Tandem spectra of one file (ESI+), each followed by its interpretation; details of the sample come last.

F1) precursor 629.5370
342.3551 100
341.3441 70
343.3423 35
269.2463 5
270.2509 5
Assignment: Best ion formula, uncertain: C41H71O4+. The selected precursor is its M+2 isotope peak. Observed at 50.3 min.

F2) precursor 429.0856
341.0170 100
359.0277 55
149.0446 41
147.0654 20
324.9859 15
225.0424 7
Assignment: Reads as siloxane background ion. Estimated probability 0.95. Observed at 50.6 min.

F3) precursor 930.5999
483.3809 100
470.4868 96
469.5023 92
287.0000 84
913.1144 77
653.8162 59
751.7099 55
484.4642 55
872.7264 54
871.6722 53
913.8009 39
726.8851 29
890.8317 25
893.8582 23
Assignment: Best ion formula, uncertain: C49H89NO13P+. Observed at 50.9 min.

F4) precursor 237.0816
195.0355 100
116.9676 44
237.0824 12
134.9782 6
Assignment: Reads as calcium adduct ion (CaC8H21O3S+). Estimated probability 0.93. Observed at 51.0 min.

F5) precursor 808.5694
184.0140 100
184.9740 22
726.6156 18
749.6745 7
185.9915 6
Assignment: Best ion formula, uncertain: C46H81NO8P+. The selected precursor is its M+2 isotope peak. Estimated probability 0.53. Observed at 51.0 min.

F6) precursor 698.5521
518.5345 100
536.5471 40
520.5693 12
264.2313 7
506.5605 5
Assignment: Best ion formula, uncertain: C40H76NO8+. A better scan would help confirm this. Observed at 51.1 min.

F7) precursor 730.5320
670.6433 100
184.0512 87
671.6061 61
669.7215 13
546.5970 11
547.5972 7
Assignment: Best ion formula, uncertain: C40H77NO8P+. Some main peaks are unassigned, so the spectrum may be mixed. Observed at 51.1 min.

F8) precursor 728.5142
146.9815 100 C2H5NaO4P+
545.4529 84
669.4443 58 C35H67NaO8P+ (loss of C3H9N)
523.4706 53 C33H63O4+
728.5186 32 precursor
546.4557 10
670.4501 8
524.4742 6
Assignment: Likely formula C38H76NO8P ([M+Na]+, ion C38H76NNaO8P+). Likely class: Glycerophospholipids. Estimated probability 0.90. Observed at 51.1 min.

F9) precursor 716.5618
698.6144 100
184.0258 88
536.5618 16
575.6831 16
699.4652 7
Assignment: Best ion formula, uncertain: C40H78NO9+. A better scan would help confirm this. Observed at 51.2 min.

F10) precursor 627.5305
341.3037 100 C21H41O3+
627.5320 43 precursor
95.0850 24 C7H11+
119.0851 22 C9H11+
203.1787 18 C15H23+
109.1007 17 C8H13+
91.0537 16 C7H7+
133.1008 16 C10H13+
105.0694 14 C8H9+
93.0693 11 C7H9+
97.1006 10 C7H13+
123.1164 10 C9H15+
395.3140 9 C24H43O4+
121.1007 8 C9H13+
Assignment: Best ion formula, uncertain: C41H71O4+. Observed at 51.3 min.

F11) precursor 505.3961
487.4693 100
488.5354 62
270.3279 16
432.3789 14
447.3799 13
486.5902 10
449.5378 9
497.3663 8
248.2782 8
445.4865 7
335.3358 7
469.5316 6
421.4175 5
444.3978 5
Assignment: Composition C30H53N2O4+; not identified further. A better scan would help confirm this. Observed at 51.3 min.

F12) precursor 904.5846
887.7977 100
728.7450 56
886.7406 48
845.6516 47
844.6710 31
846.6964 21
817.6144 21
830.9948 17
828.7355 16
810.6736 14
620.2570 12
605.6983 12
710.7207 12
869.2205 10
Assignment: Best ion formula, uncertain: C47H87NO13P+. Some main peaks are unassigned, so the spectrum may be mixed. Observed at 51.3 min.

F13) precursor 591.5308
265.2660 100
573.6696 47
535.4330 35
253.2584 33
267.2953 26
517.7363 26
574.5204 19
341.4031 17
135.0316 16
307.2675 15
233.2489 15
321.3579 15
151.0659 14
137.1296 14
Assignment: Composition C38H71O4+; not identified further. A better scan would help confirm this. Observed at 51.4 min.

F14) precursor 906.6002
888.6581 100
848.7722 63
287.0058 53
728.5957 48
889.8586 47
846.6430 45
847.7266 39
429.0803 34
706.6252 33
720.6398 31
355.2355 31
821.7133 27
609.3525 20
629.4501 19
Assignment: Best ion formula, uncertain: C47H89NO13P+. A better scan would help confirm this. Observed at 51.5 min.

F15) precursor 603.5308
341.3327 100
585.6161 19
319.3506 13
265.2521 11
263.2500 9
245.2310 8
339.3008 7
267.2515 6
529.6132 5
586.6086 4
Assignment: Composition C39H71O4+; not identified further. A better scan would help confirm this. Some main peaks are unassigned, so the spectrum may be mixed. Observed at 51.6 min.

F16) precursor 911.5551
651.5939 100
283.0043 58
629.6257 25
669.6006 6 C41H81O6+
Assignment: Likely formula C47H85O13P ([M+Na]+, ion C47H85NaO13P+). A better scan would help confirm this. Estimated probability 0.75. Observed at 51.7 min.

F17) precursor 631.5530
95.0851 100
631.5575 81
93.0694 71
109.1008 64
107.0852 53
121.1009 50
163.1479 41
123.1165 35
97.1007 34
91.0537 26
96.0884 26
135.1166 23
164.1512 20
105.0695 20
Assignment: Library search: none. No confident formula. Fragments with one fitting formula: 163.1479 C12H19+, 135.1166 C10H15+, 123.1165 C9H15+, 121.1009 C9H13+, 109.1008 C8H13+, 107.0852 C8H11+, 105.0695 C8H9+, 97.1007 C7H13+, 95.0851 C7H11+, 93.0694 C7H9+, 91.0537 C7H7+. Commonly read as 91.0537 (benzyl or tropylium), though other structures fit. Observed at 51.8 min.

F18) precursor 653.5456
341.2690 100 C20H37O4+
369.2886 29
295.2263 15 C18H31O3+
267.2161 12
635.5377 11 C43H71O3+ (loss of H2O)
185.0874 10
203.0623 9
199.0758 8
197.0951 8 C14H13O+
227.1257 8
171.0225 8
212.9872 7
145.0467 7
201.1042 7
Assignment: Composition C43H73O4+; not identified further. Likely class: Glycerolipids. A better scan would help confirm this. Estimated probability 0.96. Observed at 52.1 min.

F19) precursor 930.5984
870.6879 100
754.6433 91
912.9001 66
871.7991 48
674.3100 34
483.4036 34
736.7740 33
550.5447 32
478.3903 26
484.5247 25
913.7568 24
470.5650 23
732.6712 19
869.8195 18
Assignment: Best ion formula, uncertain: C49H89NO13P+. A better scan would help confirm this. Some main peaks are unassigned, so the spectrum may be mixed. Observed at 52.3 min.

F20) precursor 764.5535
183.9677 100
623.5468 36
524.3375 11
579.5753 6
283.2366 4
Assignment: Best ion formula, uncertain: C44H79NO7P+. Another ion of the same compound would help confirm this. Some main peaks are unassigned, so the spectrum may be mixed. Observed at 52.4 min.

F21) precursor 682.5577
264.2680 100 C18H34N+
252.2682 12 C17H34N+
282.2784 11 C18H36NO+
504.5130 5 C34H66NO+ (loss of C6H10O6)
520.5076 5 C34H66NO2+ (loss of C6H10O5)
Assignment: Probably HexCer 34:1;O2, C40H77NO8, as [M+H-H2O]+. Estimated probability 0.81. Observed at 52.4 min.

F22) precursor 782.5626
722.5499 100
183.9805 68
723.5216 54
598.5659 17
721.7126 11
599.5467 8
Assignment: Best ion formula, uncertain: C44H81NO8P+. A better scan would help confirm this. Observed at 52.5 min.

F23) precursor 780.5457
597.4835 100
146.9815 70 C2H5NaO4P+
721.4755 64 C39H71NaO8P+ (loss of C3H9N)
780.5487 40 precursor
575.5021 35 C37H67O4+
184.0729 25
598.4869 18
722.4797 12
576.5056 7
Assignment: A weak lead: PC 34:2, C42H80NO8P, [M+Na]+. Estimated probability 0.60. Observed at 52.6 min.

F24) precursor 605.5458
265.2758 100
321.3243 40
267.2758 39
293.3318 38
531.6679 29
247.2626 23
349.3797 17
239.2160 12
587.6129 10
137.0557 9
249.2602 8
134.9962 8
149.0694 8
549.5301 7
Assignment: Composition C39H73O4+; not identified further. A better scan would help confirm this. Observed at 52.6 min.

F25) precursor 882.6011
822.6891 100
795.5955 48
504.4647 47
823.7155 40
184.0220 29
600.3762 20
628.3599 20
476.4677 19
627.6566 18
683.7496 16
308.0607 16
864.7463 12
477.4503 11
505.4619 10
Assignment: Best ion formula, uncertain: C45H89NO13P+. Another ion of the same compound would help confirm this. Observed at 52.7 min.

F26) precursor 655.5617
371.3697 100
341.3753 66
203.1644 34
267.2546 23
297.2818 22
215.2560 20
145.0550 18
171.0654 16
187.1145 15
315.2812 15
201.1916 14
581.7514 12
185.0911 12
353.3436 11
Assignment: Composition C43H75O4+; not identified further. A better scan would help confirm this. Observed at 52.8 min.

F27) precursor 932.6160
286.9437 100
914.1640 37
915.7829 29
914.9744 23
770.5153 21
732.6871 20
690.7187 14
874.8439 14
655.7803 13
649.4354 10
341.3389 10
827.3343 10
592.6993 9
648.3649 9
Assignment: Best ion formula, uncertain: C49H91NO13P+. Observed at 52.8 min.

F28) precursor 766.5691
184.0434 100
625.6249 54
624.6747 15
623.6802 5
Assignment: Best ion formula, uncertain: C44H81NO7P+. Likely class: Glycerophospholipids. Estimated probability 0.72. Observed at 52.9 min.

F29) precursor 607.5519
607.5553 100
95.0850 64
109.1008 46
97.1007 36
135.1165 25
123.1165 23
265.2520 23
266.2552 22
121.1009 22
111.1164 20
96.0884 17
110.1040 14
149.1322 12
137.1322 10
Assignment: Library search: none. Tentative formulas, best first: C41H71N2O+ (score 0.34, explains 64%). Fragments with one fitting formula: 149.1322 C11H17+, 137.1322 C10H17+, 135.1165 C10H15+, 123.1165 C9H15+, 121.1009 C9H13+, 111.1164 C8H15+, 109.1008 C8H13+, 97.1007 C7H13+, 95.0850 C7H11+. Observed at 52.9 min.

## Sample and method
Sample origin: Homo sapiens
Mass spectrometer: LTQ Orbitrap Velos
Sample metadata: treatment: MERS-CoV delta16 mutant infection; material: Calu-3 2B4 cells; method: lipidomics, positive mode; time: 7 hours
Data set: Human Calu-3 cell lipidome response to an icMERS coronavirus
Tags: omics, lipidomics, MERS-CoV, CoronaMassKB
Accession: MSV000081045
